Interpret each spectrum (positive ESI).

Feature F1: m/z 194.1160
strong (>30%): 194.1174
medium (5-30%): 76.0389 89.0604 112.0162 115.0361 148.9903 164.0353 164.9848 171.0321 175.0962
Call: Low-mass fragments fit 76.0389 C2H6NO2+. Formula: undetermined. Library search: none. Retention 2.2 min.

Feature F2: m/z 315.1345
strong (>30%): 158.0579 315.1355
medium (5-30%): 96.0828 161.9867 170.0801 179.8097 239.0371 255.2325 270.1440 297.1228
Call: Mass differences fit H2O to 297.1228. Formula: undetermined. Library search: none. Retention 2.2 min.

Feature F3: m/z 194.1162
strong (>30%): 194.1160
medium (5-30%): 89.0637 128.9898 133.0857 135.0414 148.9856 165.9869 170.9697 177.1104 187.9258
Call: Mass differences fit C3H9N to 135.0414. Low-mass fragments fit 133.0857 C6H13O3+. Formula: undetermined. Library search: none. Retention 2.2 min.

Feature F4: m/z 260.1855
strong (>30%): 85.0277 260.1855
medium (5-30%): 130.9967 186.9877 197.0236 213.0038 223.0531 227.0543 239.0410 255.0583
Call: Ion formula probably C13H26NO4+. Retention 2.2 min.

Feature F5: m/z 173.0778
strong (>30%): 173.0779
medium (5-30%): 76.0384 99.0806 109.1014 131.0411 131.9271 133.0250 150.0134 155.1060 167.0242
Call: Formula: undetermined. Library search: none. Retention 2.2 min.

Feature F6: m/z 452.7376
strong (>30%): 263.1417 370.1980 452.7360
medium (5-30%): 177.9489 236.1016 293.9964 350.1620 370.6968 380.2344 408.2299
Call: Formula: undetermined. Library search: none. Retention 2.2 min.

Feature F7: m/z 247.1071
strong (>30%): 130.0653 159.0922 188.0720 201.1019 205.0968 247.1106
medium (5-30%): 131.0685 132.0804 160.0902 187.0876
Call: Ion formula C13H15N2O3+; adduct and structure open. Another ion of the same compound would help confirm this. Estimated probability 0.98. Retention 2.2 min.
Peak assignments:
  205.0968 C11H13N2O2+ (C2H2O lost)
  201.1019 C12H13N2O+ (CH2O2 lost)
  132.0804 C9H10N+ (C4H5NO3 lost)
  130.0653 C9H8N+ (C4H7NO3 lost)

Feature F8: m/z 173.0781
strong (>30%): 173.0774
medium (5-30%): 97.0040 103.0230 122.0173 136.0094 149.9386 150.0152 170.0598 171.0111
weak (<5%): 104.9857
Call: Ion formula probably C6H14NaO4+. The call may need more than this one scan. Retention 2.3 min.

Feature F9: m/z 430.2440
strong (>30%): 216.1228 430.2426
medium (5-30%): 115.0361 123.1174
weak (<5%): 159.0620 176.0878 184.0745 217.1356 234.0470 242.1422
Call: [M+H]+ of C21H35NO8, probably COC(=O)CCC(=O)OCCN1C(C)(C)CC(OC(=O)CCC(=O)OC)CC1(C)C. This scan alone may not settle the call. Estimated probability 0.73. Retention 2.3 min.
Ranked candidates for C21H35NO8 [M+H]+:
  COC(=O)CCC(=O)OCCN1C(C)(C)CC(OC(=O)CCC(=O)OC)CC1(C)C: 73%
  something else: 27%
Peak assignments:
  430.2426 precursor
  216.1228 C10H18NO4+
  184.0745 C12H10NO+

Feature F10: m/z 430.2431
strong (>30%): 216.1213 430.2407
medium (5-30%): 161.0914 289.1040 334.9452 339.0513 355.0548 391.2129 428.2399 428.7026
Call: Ion formula C21H36NO8+; adduct and structure open. This scan alone may not settle the call. Much of the strong signal is not assigned to this ion. Retention 2.3 min.

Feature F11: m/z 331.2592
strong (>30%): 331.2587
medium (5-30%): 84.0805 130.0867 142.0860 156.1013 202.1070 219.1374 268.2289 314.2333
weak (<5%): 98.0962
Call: Ion formula probably C17H35N2O4+. This scan alone may not settle the call. Estimated probability 0.75. Retention 2.4 min.
Peak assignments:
  331.2587 precursor
  202.1070 C9H16NO4+ (C8H19N lost)
  156.1013 C8H14NO2+ (C9H21NO2 lost)
  142.0860 C7H12NO2+ (C10H23NO2 lost)
  130.0867 C6H12NO2+
  98.0962 C6H12N+
  84.0805 C5H10N+

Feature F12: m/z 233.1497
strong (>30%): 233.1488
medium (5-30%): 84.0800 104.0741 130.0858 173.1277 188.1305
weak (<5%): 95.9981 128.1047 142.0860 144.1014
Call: Ion C10H21N2O4+, likely [M+H]+ of C10H20N2O4; structure open. Estimated probability 0.85. Retention 2.4 min.
Peak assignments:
  233.1488 precursor
  173.1277 C8H17N2O2+ (C2H4O2 lost)
  144.1014 C7H14NO2+ (C3H7NO2 lost)
  142.0860 C7H12NO2+ (C3H9NO2 lost)
  130.0858 C6H12NO2+ (C4H9NO2 lost)
  84.0800 C5H10N+ (C5H11NO4 lost)

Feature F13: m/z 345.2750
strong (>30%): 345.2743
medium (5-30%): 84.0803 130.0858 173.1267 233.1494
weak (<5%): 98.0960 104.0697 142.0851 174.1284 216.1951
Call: Ion C18H37N2O4+, likely [M+H]+ of C18H36N2O4; structure open. Likely class: Carboxylic acids and derivatives. Estimated probability 0.79. Retention 2.5 min.
Peak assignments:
  345.2743 precursor
  233.1494 C10H21N2O4+ (C8H16 lost)
  216.1951 C12H26NO2+ (C6H11NO2 lost)
  173.1267 C8H17N2O2+ (C10H20O2 lost)
  142.0851 C7H12NO2+
  130.0858 C6H12NO2+
  104.0697 C4H10NO2+
  98.0960 C6H12N+
  84.0803 C5H10N+

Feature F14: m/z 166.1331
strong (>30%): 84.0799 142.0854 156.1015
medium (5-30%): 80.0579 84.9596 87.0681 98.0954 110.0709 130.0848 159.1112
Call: Ion formula probably C9H16N3+. Estimated probability 0.53. Retention 2.5 min.
Peak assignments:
  110.0709 C5H8N3+ (C4H8 lost)
  98.0954 C6H12N+ (C3H4N2 lost)
  84.0799 C5H10N+ (C4H6N2 lost)

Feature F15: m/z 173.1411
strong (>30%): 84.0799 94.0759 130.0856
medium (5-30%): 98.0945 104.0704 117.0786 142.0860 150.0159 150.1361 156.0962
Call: Mass differences fit C4H8 to 117.0786. Low-mass fragments fit 130.0856 C6H12NO2+, 104.0704 C4H10NO2+. Formula: undetermined. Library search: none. Retention 2.5 min.

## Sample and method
Sample origin: Mus musculus
Mass spectrometer: maXis
Study: CalTech murine model autism study
Repository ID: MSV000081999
